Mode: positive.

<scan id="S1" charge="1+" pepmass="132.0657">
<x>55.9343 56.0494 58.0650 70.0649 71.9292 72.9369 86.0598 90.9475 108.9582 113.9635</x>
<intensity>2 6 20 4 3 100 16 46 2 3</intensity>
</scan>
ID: Ion C5H10NO3+, likely [M+H]+ of C5H9NO3; structure open. Some main peaks are unassigned, so the spectrum may be mixed. tR 145 s.

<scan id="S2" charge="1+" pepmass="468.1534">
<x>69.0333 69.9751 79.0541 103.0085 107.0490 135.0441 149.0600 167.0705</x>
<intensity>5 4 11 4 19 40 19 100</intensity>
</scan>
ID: Low-mass fragments fit 167.0705 C9H11O3+, 107.0490 C7H7O+, 79.0541 C6H7+, 69.0333 C4H5O+. Tentative formulas, best first: C18H30NO11S+ (94% of fragment height). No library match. tR 152 s.

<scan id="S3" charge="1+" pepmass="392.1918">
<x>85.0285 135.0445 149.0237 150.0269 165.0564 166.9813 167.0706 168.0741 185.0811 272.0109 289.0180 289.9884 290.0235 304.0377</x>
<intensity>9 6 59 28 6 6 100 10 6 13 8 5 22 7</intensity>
<ion>"C4H5O2+" "C8H7O2+" "C8H5O3+" "" "" "C3H3O8+" "C9H11O3+" "" "C9H13O4+" "" "" "" "" ""</ion>
</scan>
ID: Best ion formula, uncertain: C17H30NO9+. The call may need more than this one scan. (p = 0.68). tR 156 s.

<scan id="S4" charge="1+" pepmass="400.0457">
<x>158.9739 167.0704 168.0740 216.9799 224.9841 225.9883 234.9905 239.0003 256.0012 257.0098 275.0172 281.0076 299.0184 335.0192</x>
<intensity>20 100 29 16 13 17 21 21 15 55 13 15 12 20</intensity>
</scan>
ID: Low-mass fragments fit 167.0704 C9H11O3+. No formula scored well. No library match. tR 157 s.

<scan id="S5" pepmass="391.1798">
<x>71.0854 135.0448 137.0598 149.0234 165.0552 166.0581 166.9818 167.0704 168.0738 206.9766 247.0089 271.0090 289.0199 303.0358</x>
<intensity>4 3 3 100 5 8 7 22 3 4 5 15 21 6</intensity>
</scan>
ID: Composition C17H28NO9+; not identified further. What was isolated is the M+1 isotope of that ion. (p = 0.95). tR 157 s.

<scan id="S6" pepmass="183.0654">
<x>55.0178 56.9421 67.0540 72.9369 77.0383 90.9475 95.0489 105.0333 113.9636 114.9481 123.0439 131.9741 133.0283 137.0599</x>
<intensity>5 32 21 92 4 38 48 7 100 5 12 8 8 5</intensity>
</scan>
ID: Composition C9H11O4+; not identified further. Some main peaks are unassigned, so the spectrum may be mixed. tR 158 s.

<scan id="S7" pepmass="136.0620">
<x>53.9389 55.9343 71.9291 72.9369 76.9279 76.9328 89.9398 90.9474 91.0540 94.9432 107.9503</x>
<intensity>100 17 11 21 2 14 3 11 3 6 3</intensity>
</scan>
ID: Best ion formula, uncertain: C5H6N5+. Some main peaks are unassigned, so the spectrum may be mixed. tR 164 s.

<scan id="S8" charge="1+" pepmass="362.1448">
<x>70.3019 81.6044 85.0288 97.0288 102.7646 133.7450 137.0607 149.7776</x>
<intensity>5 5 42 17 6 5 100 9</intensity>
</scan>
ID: Best ion formula, uncertain: C15H24NO9+. tR 169 s.

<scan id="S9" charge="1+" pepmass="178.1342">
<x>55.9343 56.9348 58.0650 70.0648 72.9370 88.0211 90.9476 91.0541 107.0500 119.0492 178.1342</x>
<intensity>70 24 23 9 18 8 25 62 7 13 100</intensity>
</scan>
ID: Best ion formula, uncertain: C10H16N3+. tR 172 s.

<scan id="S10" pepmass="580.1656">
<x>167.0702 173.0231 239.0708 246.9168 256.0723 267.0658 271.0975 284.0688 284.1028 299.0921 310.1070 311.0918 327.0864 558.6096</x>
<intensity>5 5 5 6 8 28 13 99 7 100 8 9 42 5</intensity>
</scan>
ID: Low-mass fragments fit 167.0702 C9H11O3+. No formula scored well. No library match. tR 175 s.

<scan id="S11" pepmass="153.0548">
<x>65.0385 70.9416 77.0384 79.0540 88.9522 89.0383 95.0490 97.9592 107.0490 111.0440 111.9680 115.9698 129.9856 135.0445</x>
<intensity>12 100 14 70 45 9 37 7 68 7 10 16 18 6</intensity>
<ion>"C5H5+ (C3H4O3 lost)" "" "C6H5+ (C2H4O3 lost)" "C6H7+ (C2H2O3 lost)" "" "C7H5+ (CH2O2 + H2O lost)" "C6H7O+ (C2H2O2 lost)" "" "C7H7O+ (CH2O2 lost)" "C6H7O2+ (C2H2O lost)" "" "" "" "C8H7O2+ (H2O lost)"</ion>
</scan>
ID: Ion C8H9O3+, likely [M+H]+ of C8H8O3; structure open. (p = 0.98). tR 189 s.
Candidates for C8H8O3 [M+H]+, with the chance of each: 0.29 2',3'-Dihydroxyacetophenone, CC(=O)c1cccc(O)c1O; 0.16 2',4'-dihydroxyacetophenone, CC(=O)c1ccc(O)cc1O; 0.05 2,6-dihydroxyacetophenone, CC(=O)c1c(O)cccc1O; 0.04 3',4'-Dihydroxyacetophenone, CC(=O)c1ccc(O)c(O)c1; 0.04 5-acetyl-6-methylpyran-2-one, CC(=O)c1ccc(=O)oc1C; 0.42 something else

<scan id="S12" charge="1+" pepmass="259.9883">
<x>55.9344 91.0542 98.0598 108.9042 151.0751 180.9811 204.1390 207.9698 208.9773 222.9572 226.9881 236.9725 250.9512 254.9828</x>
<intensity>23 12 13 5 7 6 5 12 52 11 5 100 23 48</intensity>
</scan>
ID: Likely inorganic or metal-containing ion. (p = 0.80). tR 192 s.

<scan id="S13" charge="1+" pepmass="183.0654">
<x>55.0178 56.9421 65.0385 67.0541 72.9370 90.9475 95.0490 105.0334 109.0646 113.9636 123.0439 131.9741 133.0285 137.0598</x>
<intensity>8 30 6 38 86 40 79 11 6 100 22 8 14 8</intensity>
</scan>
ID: Composition C9H11O4+; not identified further. Some main peaks are unassigned, so the spectrum may be mixed. tR 196 s.

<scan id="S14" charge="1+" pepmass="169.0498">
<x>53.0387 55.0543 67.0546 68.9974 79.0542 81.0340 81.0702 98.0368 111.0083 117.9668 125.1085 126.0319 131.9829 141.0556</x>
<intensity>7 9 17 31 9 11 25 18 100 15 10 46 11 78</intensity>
<ion>"C4H5+ (C4H4O4 lost)" "C4H7+ (C4H2O4 lost)" "C5H7+ (C3H2O4 lost)" "C3HO2+ (C5H8O2 lost)" "C6H7+ (C2H2O4 lost)" "C5H5O+ (C3H4O3 lost)" "C6H9+ (C2O4 lost)" "" "C5H3O3+ (C3H6O lost)" "" "" "C6H6O3+•" "" ""</ion>
</scan>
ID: Ion C8H9O4+, likely [M+H]+ of C8H8O4; structure open. (p = 0.90). tR 197 s.
Candidates for C8H8O4 [M+H]+, with the chance of each: 0.10 2,5-Dimethoxy-1,4-benzoquinone, COC1=CC(=O)C(OC)=CC1=O; 0.09 2,6-Dimethoxyquinone, COC1=CC(=O)C=C(OC)C1=O; 0.06 4,5-dimethoxycyclohexa-3,5-diene-1,2-dione, COC1=CC(=O)C(=O)C=C1OC; 0.04 3,5-dimethoxycyclohexa-3,5-diene-1,2-dione, COC1=CC(=O)C(=O)C(OC)=C1; 0.71 something else

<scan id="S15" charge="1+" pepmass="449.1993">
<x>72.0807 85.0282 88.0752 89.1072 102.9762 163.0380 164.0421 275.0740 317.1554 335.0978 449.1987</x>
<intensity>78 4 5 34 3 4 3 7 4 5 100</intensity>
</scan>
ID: Low-mass fragments fit 89.1072 C4H13N2+, 88.0752 C4H10NO+, 72.0807 C4H10N+. Tentative formulas, best first: C16H29N6O9+ (89% of fragment height). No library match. tR 199 s.

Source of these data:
Organism: Piper
Instrument: Orbitrap ID-X
Preparation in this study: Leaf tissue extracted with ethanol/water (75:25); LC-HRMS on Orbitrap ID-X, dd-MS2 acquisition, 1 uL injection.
Extract: ethanol/water 75:25
Method: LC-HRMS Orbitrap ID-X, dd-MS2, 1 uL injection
Material: leaf
Project: Piper Plants LC-HRMS Screening
